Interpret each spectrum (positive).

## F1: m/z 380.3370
363.311: 0.544 C20H43O5+, 257.247: 0.082, 195.123: 0.452 C8H19O5+, 177.112: 0.155,
133.086: 0.475, 123.081: 0.114, 113.060: 0.211 C6H9O2+, 111.080: 0.101 C7H11O+,
107.070: 0.073 C4H11O3+, 101.060: 0.111 C5H9O2+, 99.044: 0.288 C5H7O2+, 97.065: 0.265 C6H9O+,
89.060: 1.000, 85.101: 0.153 C6H13+
Identity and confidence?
[M+NH4]+ of C20H42O5; probably 3,6,9,12-Tetraoxatetracosan-1-ol, CCCCCCCCCCCCOCCOCCOCCOCCO or a near isomer. Class: Organooxygen compounds. Confidence 0.78. It comes off at 377 s.
Possible structures for C20H42O5 [M+NH4]+ (probability): 3,6,9,12-Tetraoxatetracosan-1-ol, CCCCCCCCCCCCOCCOCCOCCOCCO, p=0.78; 2-[2-[2-[2-(3-methylundecoxy)ethoxy]ethoxy]ethoxy]ethanol, CCCCCCCCC(C)CCOCCOCCOCCOCCO, p=0.06; other, p=0.16

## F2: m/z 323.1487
323.147: 1.000 C15H24NaO6+ (precursor), 277.142: 0.022 C14H22NaO4+, 265.105: 0.375 C12H18NaO5+, 237.109: 0.022,
235.131: 0.150 C12H20NaO3+, 223.095: 0.025 C10H16NaO4+, 219.101: 0.025 C13H15O3+, 209.079: 0.037,
193.083: 0.048, 179.068: 0.031, 177.089: 0.064 C9H14NaO2+, 137.057: 0.032,
123.080: 0.024, 123.042: 0.054
Best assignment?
C15H24NaO6+; most likely C15H24O6 as [M+Na]+. No structure assigned. Confidence 0.88. It comes off at 380 s.

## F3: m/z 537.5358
537.537: 0.057 C34H69N2O2+ (precursor), 300.062: 0.049, 299.306: 0.182 C18H39N2O+, 299.061: 0.045,
282.279: 1.000 C18H36NO+, 281.295: 0.294 C18H37N2+, 167.055: 0.024
What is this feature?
Tentatively N-[2-(hexadecanoylamino)ethyl]hexadecanamide, CCCCCCCCCCCCCCCC(=O)NCCNC(=O)CCCCCCCCCCCCCCC or a related isomer (C34H68N2O2, [M+H]+). Class: Fatty Acyls. Confidence 0.61. It comes off at 377 s.
Possible structures for C34H68N2O2 [M+H]+ (probability): N-[2-(hexadecanoylamino)ethyl]hexadecanamide, CCCCCCCCCCCCCCCC(=O)NCCNC(=O)CCCCCCCCCCCCCCC, p=0.61; 2-hexyl-N-[2-(2-hexyldecanoylamino)ethyl]decanamide, CCCCCCCCC(CCCCCC)C(=O)NCCNC(=O)C(CCCCCC)CCCCCCCC, p=0.04; other, p=0.35

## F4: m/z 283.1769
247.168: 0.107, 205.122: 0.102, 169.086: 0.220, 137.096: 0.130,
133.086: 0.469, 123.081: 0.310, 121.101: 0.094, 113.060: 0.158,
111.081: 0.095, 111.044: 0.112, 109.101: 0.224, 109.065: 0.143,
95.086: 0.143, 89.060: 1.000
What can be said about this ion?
Ranked ion formulas (unconfirmed): C13H23N4O3+ (score 0.74, explains 89%). If right, neutral C13H22N4O3, [M+H]+. If C13H23N4O3+: main product ions: 169.086 C9H13O3+, 137.096 C9H13O+, 121.101 C9H13+, 113.060 C6H9O2+, 111.081 C7H11O+, 111.044 C6H7O2+, 109.101 C8H13+, 109.065 C7H9O+, 95.086 C7H11+. It comes off at 375 s.

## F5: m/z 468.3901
451.363: 0.220 C24H51O7+, 283.176: 0.170 C12H27O7+, 257.247: 0.070 C16H33O2+, 177.112: 0.195,
133.086: 0.496, 117.091: 0.061 C6H13O2+, 113.060: 0.049 C6H9O2+, 109.101: 0.056 C8H13+,
99.044: 0.095 C5H7O2+, 97.102: 0.050 C7H13+, 97.065: 0.124 C6H9O+, 95.086: 0.085 C7H11+,
89.060: 1.000, 85.101: 0.165 C6H13+
Best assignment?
C24H54NO7+; most likely C24H50O7 as [M+NH4]+. No structure assigned. Class: Organooxygen compounds. Confidence 0.79. It comes off at 376 s.
Possible structures for C24H50O7 [M+NH4]+ (probability): Hexaethylene glycol monododecyl ether, CCCCCCCCCCCCOCCOCCOCCOCCOCCOCCO, p=0.38; CCCCCCCCCCC(C)OCCOCCOCCOCCOCCOCCO (in silico), p=0.05; other, p=0.57

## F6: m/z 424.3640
407.337: 0.257 C22H47O6+, 239.149: 0.155 C10H23O6+, 177.113: 0.117, 149.024: 0.134,
133.086: 0.435, 131.070: 0.069 C6H11O3+, 125.060: 0.063 C7H9O2+, 123.081: 0.119,
115.076: 0.080 C6H11O2+, 111.081: 0.077 C7H11O+, 101.060: 0.059 C5H9O2+, 97.065: 0.167 C6H9O+,
89.060: 1.000, 85.101: 0.155 C6H13+
Best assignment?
[M+NH4]+ of C22H46O6; probably Laureth-5, CCCCCCCCCCCCOCCOCCOCCOCCOCCO or a near isomer. Class: Organooxygen compounds. Confidence 0.78. It comes off at 377 s.
Possible structures for C22H46O6 [M+NH4]+ (probability): Laureth-5, CCCCCCCCCCCCOCCOCCOCCOCCOCCO, p=0.78; other, p=0.22

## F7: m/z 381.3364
363.325: 0.678 C24H43O2+, 323.147: 0.395, 237.110: 0.400, 223.095: 0.231,
209.079: 1.000, 195.099: 0.564, 193.084: 0.523, 151.148: 0.251 C11H19+,
137.096: 0.256 C9H13O+, 123.117: 0.329 C9H15+, 123.042: 0.379, 121.101: 0.304 C9H13+,
109.101: 0.719 C8H13+, 95.086: 0.436 C7H11+
What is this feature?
The ion is C24H45O3+. Confidence 0.98. It comes off at 382 s.

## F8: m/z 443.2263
443.227: 0.559 C20H36NaO9+ (precursor), 295.152: 0.505 C14H24NaO5+, 255.120: 0.135 C11H20NaO5+, 237.110: 0.502,
235.130: 0.127 C12H20NaO3+, 223.094: 0.171 C10H16NaO4+, 197.078: 0.362 C8H14NaO4+, 195.099: 0.352,
181.083: 0.230, 179.068: 0.234, 151.073: 0.184 C7H12NaO2+, 137.057: 0.417,
123.080: 0.161, 123.042: 1.000
Annotation?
C20H36NaO9+; most likely C20H36O9 as [M+Na]+. No structure assigned. Confidence 0.71. It comes off at 380 s.

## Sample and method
Acquired on: Q Exactive
Run details: run type: blank
Study: Coral Organelles
MassIVE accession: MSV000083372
